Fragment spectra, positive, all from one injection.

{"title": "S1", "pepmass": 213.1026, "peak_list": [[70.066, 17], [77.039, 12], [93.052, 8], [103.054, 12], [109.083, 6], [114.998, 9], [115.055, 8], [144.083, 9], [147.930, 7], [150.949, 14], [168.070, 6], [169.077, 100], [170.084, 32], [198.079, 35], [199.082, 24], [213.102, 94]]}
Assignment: Likely Harmine, COc1ccc2c(c1)[nH]c1c(C)nccc12 (C13H12N2O, [M+H]+). Likely class: Harmala alkaloids. (p = 0.83). Elutes at 26.3 min.
Candidates for C13H12N2O [M+H]+, with the chance of each: 83% Harmine, COc1ccc2c(c1)[nH]c1c(C)nccc12; 17% not listed
Peak formulas, by exact mass: 213.102 precursor; 198.079 C12H10N2O+•; 170.084 C11H10N2+•; 169.077 C11H9N2+; 115.055 C9H7+; 103.054 C8H7+; 77.039 C6H5+ phenyl; 70.066 C4H8N+

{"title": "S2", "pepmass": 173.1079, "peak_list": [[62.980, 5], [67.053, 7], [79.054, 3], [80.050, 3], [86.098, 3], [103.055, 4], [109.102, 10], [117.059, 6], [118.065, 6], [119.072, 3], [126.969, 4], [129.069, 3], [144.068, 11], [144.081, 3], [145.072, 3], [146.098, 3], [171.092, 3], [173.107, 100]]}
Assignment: Ion formula probably C11H13N2+. Elutes at 26.1 min.

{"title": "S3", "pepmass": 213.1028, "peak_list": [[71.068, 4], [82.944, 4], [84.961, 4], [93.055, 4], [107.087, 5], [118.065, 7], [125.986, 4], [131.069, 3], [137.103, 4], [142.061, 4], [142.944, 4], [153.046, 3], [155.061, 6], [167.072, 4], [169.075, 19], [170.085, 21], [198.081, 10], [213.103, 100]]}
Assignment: Ion C13H13N2O+, likely [M+H]+ of C13H12N2O; structure open. Elutes at 26.0 min.

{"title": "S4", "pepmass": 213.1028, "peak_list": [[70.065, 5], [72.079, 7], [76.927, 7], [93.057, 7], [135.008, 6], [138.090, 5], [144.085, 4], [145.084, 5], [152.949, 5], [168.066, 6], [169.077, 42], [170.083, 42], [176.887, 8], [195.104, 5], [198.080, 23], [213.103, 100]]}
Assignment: The ion is C13H13N2O+. This scan alone may not settle the call. Elutes at 26.1 min.

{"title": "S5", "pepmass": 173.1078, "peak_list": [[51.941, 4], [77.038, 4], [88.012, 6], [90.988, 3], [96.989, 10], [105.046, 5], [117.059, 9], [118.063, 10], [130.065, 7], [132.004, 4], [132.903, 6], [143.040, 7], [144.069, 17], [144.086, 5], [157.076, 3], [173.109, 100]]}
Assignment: Ion formula probably C11H13N2+. Elutes at 26.4 min.

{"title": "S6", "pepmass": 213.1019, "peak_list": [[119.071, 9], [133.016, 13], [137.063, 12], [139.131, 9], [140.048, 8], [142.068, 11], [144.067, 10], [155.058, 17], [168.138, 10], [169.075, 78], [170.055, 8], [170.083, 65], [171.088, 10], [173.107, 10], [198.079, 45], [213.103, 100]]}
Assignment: The ion is C13H13N2O+. This scan alone may not settle the call. Elutes at 26.1 min.

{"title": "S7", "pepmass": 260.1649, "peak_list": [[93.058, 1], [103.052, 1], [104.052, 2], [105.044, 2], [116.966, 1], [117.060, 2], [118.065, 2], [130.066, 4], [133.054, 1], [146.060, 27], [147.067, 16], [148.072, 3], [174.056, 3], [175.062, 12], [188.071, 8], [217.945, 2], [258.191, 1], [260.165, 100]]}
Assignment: Tentatively 2-heptyl-3-hydroxy-4(1H)-Quinolone, CCCCCCCc1nc2ccccc2c(O)c1O (C16H21NO2, [M+H]+). (p = 0.69). Elutes at 26.4 min.
Candidates for C16H21NO2 [M+H]+, with the chance of each: 69% 2-heptyl-3-hydroxy-4(1H)-Quinolone, CCCCCCCc1nc2ccccc2c(O)c1O; 31% not listed
Peak formulas, by exact mass: 260.165 precursor; 188.071 C11H10NO2+; 175.062 C10H9NO2+•; 174.056 C10H8NO2+; 146.060 C9H8NO+; 130.066 C9H8N+; 118.065 C8H8N+

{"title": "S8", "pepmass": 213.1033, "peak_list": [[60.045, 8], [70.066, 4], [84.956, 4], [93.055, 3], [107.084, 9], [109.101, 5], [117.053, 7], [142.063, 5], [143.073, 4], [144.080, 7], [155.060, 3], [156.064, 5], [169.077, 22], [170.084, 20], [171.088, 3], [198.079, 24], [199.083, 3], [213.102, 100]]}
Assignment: Fragments with one fitting formula: 144.080 C10H10N+, 109.101 C8H13+, 60.045 C2H6NO+. Formula: undetermined. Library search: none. Elutes at 26.0 min.

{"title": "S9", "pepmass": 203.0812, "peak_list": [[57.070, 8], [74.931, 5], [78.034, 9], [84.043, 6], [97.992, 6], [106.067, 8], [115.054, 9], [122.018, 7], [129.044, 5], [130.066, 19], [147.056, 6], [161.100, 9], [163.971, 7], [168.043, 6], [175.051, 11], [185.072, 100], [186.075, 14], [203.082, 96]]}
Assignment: Tentatively Vasicinone, O=c1c2ccccc2nc2n1CCC2O (C11H10N2O2, [M+H]+). (p = 0.57). Elutes at 26.3 min.
Candidates for C11H10N2O2 [M+H]+, with the chance of each: 57% Vasicinone, O=c1c2ccccc2nc2n1CCC2O; 43% not listed
Peak formulas, by exact mass: 203.082 precursor; 185.072 C11H9N2O+; 175.051 C9H7N2O2+; 147.056 C8H7N2O+; 129.044 C8H5N2+; 115.054 C9H7+; 78.034 C5H4N+

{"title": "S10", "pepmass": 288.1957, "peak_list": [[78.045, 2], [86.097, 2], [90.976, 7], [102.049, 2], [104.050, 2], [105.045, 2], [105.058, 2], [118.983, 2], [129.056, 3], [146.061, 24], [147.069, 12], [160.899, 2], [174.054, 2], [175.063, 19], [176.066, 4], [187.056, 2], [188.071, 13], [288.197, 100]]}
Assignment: Ion formula probably C18H26NO2+. This spectrum alone may not be enough to confirm it. (p = 0.74). Elutes at 26.3 min.
Peak formulas, by exact mass: 288.197 precursor; 188.071 C11H10NO2+; 175.063 C10H9NO2+•; 174.054 C10H8NO2+; 147.069 C9H9NO+•; 146.061 C9H8NO+; 104.050 C7H6N+; 86.097 C5H12N+

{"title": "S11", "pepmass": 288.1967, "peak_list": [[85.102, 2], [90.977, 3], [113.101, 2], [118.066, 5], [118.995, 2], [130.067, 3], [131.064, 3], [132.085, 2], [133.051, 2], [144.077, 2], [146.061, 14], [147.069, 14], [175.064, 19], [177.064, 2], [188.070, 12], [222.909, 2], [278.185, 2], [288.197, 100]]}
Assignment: Formula: undetermined. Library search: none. Elutes at 26.1 min.

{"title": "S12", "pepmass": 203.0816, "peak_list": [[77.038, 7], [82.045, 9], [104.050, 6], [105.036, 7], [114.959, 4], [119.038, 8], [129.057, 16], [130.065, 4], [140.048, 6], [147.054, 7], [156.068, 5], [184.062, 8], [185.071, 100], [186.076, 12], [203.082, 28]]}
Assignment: Likely Vasicinone, O=c1c2ccccc2nc2n1CCC2O (C11H10N2O2, [M+H]+). This scan alone may not settle the call. (p = 0.83). Elutes at 26.3 min.
Candidates for C11H10N2O2 [M+H]+, with the chance of each: 83% Vasicinone, O=c1c2ccccc2nc2n1CCC2O; 17% not listed
Peak formulas, by exact mass: 203.082 precursor; 185.071 C11H9N2O+; 129.057 C9H7N+•; 104.050 C7H6N+

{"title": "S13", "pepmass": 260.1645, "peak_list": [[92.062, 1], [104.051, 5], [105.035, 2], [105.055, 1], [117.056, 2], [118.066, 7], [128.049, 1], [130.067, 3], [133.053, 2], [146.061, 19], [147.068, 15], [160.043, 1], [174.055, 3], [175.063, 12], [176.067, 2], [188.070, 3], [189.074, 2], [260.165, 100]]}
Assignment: Tentatively 2-heptyl-3-hydroxy-4(1H)-Quinolone, CCCCCCCc1nc2ccccc2c(O)c1O (C16H21NO2, [M+H]+). (p = 0.69). Elutes at 25.9 min.
Candidates for C16H21NO2 [M+H]+, with the chance of each: 69% 2-heptyl-3-hydroxy-4(1H)-Quinolone, CCCCCCCc1nc2ccccc2c(O)c1O; 31% not listed
Peak formulas, by exact mass: 260.165 precursor; 188.070 C11H10NO2+; 175.063 C10H9NO2+•; 174.055 C10H8NO2+; 147.068 C9H9NO+•; 146.061 C9H8NO+; 133.053 C8H7NO+•; 128.049 C9H6N+; 118.066 C8H8N+; 104.051 C7H6N+

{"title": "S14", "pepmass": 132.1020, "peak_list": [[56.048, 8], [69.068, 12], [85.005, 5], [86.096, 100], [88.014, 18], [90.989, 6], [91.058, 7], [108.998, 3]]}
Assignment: Mass differences fit CH2O2 to 86.096. Fragments with one fitting formula: 86.096 C5H12N+. Often a marker: 86.096 (leucine or isoleucine immonium); isomers are possible. Tentative formulas, best first: C6H14NO2+ (34% of fragment height). If right, neutral C6H13NO2, [M+H]+. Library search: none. Elutes at 26.2 min.

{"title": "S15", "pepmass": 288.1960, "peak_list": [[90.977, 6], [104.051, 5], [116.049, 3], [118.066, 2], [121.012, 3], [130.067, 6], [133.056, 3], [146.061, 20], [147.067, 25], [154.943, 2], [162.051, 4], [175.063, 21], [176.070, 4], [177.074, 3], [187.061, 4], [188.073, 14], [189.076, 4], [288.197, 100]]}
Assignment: Ion formula probably C18H26NO2+. This spectrum alone may not be enough to confirm it. (p = 0.54). Elutes at 26.3 min.
Peak formulas, by exact mass: 288.197 precursor; 175.063 C10H9NO2+•; 147.067 C9H9NO+•; 146.061 C9H8NO+; 118.066 C8H8N+; 116.049 C8H6N+

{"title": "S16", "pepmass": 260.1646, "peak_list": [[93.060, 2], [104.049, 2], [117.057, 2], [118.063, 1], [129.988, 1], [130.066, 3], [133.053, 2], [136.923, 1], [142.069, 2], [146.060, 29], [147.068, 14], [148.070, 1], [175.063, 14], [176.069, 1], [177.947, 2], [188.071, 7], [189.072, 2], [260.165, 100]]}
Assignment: Tentatively 2-heptyl-3-hydroxy-4(1H)-Quinolone, CCCCCCCc1nc2ccccc2c(O)c1O (C16H21NO2, [M+H]+). (p = 0.69). Elutes at 26.2 min.
Candidates for C16H21NO2 [M+H]+, with the chance of each: 69% 2-heptyl-3-hydroxy-4(1H)-Quinolone, CCCCCCCc1nc2ccccc2c(O)c1O; 31% not listed
Peak formulas, by exact mass: 260.165 precursor; 188.071 C11H10NO2+; 175.063 C10H9NO2+•; 147.068 C9H9NO+•; 146.060 C9H8NO+; 130.066 C9H8N+; 104.049 C7H6N+

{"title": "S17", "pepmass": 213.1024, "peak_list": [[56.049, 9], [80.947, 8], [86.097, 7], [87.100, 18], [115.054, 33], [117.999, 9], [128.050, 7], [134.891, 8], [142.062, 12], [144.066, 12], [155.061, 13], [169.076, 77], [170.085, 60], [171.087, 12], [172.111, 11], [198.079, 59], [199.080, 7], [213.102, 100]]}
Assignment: Tentatively Harmine, COc1ccc2c(c1)[nH]c1c(C)nccc12 (C13H12N2O, [M+H]+). This spectrum alone may not be enough to confirm it. (p = 0.61). Elutes at 26.3 min.
Candidates for C13H12N2O [M+H]+, with the chance of each: 61% Harmine, COc1ccc2c(c1)[nH]c1c(C)nccc12; 39% not listed
Peak formulas, by exact mass: 213.102 precursor; 198.079 C12H10N2O+•; 170.085 C11H10N2+•; 169.076 C11H9N2+; 155.061 C10H7N2+; 128.050 C9H6N+; 115.054 C9H7+; 56.049 C3H6N+

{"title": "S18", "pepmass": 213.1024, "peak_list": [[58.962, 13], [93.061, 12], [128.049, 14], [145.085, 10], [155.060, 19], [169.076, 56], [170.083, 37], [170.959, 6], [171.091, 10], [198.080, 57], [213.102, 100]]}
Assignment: Tentatively Harmine, COc1ccc2c(c1)[nH]c1c(C)nccc12 (C13H12N2O, [M+H]+). This spectrum alone may not be enough to confirm it. (p = 0.61). Elutes at 26.3 min.
Candidates for C13H12N2O [M+H]+, with the chance of each: 61% Harmine, COc1ccc2c(c1)[nH]c1c(C)nccc12; 39% not listed
Peak formulas, by exact mass: 213.102 precursor; 198.080 C12H10N2O+•; 169.076 C11H9N2+; 155.060 C10H7N2+; 128.049 C9H6N+

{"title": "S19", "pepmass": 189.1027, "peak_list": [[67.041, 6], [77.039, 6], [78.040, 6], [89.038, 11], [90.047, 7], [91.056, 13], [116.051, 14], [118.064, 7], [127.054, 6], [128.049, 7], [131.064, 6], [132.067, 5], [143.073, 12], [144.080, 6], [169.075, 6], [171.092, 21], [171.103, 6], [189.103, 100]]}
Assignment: Ion formula probably C11H13N2O+. (p = 0.69). Elutes at 25.9 min.
Peak formulas, by exact mass: 189.103 precursor; 171.092 C11H11N2+; 143.073 C10H9N+•; 128.049 C9H6N+; 127.054 C10H7+; 118.064 C8H8N+; 116.051 C8H6N+; 90.047 C7H6+•; 89.038 C7H5+; 77.039 C6H5+

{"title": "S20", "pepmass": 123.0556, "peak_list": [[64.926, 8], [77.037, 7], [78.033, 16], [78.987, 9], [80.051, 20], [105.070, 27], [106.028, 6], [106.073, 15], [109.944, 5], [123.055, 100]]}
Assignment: Ion formula probably C6H7N2O+. This spectrum alone may not be enough to confirm it. Elutes at 26.3 min.

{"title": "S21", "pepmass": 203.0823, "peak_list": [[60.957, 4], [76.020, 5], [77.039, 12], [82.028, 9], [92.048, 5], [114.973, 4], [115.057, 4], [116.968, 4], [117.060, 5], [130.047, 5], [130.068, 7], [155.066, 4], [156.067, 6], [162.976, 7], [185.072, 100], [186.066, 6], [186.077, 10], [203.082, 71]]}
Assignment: Likely Vasicinone, O=c1c2ccccc2nc2n1CCC2O (C11H10N2O2, [M+H]+). This scan alone may not settle the call. (p = 0.82). Elutes at 26.1 min.
Candidates for C11H10N2O2 [M+H]+, with the chance of each: 82% Vasicinone, O=c1c2ccccc2nc2n1CCC2O; 18% not listed
Peak formulas, by exact mass: 203.082 precursor; 185.072 C11H9N2O+; 82.028 C4H4NO+; 77.039 C6H5+ phenyl

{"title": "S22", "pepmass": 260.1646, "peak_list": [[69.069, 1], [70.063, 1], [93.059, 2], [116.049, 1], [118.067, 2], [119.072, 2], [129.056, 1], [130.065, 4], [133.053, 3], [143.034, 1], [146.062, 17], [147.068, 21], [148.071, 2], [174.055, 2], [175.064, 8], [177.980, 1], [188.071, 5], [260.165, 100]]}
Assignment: Fragments with one fitting formula: 130.065 C9H8N+, 116.049 C8H6N+. Often a marker: 130.065 (indole methylene); isomers are possible. Formula: undetermined. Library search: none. Elutes at 26.1 min.

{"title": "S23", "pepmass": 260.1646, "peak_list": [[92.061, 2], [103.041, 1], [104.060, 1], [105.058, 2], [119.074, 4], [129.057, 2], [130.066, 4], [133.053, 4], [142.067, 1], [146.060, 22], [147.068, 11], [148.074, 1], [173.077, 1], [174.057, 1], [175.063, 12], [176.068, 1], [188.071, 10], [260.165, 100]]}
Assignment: Tentatively 2-heptyl-3-hydroxy-4(1H)-Quinolone, CCCCCCCc1nc2ccccc2c(O)c1O (C16H21NO2, [M+H]+). (p = 0.69). Elutes at 26.1 min.
Candidates for C16H21NO2 [M+H]+, with the chance of each: 69% 2-heptyl-3-hydroxy-4(1H)-Quinolone, CCCCCCCc1nc2ccccc2c(O)c1O; 31% not listed
Peak formulas, by exact mass: 260.165 precursor; 188.071 C11H10NO2+; 175.063 C10H9NO2+•; 147.068 C9H9NO+•; 146.060 C9H8NO+; 133.053 C8H7NO+•; 130.066 C9H8N+; 119.074 C8H9N+•

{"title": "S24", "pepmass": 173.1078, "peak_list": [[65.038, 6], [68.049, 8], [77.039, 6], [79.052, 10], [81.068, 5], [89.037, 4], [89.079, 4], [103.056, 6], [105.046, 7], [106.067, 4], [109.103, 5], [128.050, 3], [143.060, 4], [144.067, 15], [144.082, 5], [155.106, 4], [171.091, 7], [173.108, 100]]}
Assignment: The ion is C11H13N2+. This scan alone may not settle the call. Elutes at 26.4 min.

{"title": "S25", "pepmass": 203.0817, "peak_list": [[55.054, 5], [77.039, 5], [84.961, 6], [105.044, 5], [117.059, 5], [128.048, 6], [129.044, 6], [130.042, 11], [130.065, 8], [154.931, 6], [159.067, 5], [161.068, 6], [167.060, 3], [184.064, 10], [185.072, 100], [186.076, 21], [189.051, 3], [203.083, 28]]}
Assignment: Likely Vasicinone, O=c1c2ccccc2nc2n1CCC2O or a close isomer (C11H10N2O2, [M+H]+). Likely class: Diazanaphthalenes. (p = 0.89). Elutes at 26.3 min.
Candidates for C11H10N2O2 [M+H]+, with the chance of each: 43% Vasicinone, O=c1c2ccccc2nc2n1CCC2O; 57% not listed
Peak formulas, by exact mass: 203.083 precursor; 185.072 C11H9N2O+; 130.065 C9H8N+; 130.042 C9H6O+•; 105.044 C6H5N2+; 77.039 C6H5+; 55.054 C4H7+

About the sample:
Species: Pseudomonas aeruginosa
Acquired on: timsTOF Pro
Study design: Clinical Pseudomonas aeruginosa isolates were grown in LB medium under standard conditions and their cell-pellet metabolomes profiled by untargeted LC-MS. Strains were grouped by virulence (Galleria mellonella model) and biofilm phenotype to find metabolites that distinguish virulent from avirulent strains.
Extract: methanol
Material: bacterial cell pellet
Strain: isolate MHH17704
Method: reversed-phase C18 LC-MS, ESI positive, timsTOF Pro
Medium: LB medium
Time: grown to OD600 about 2
Data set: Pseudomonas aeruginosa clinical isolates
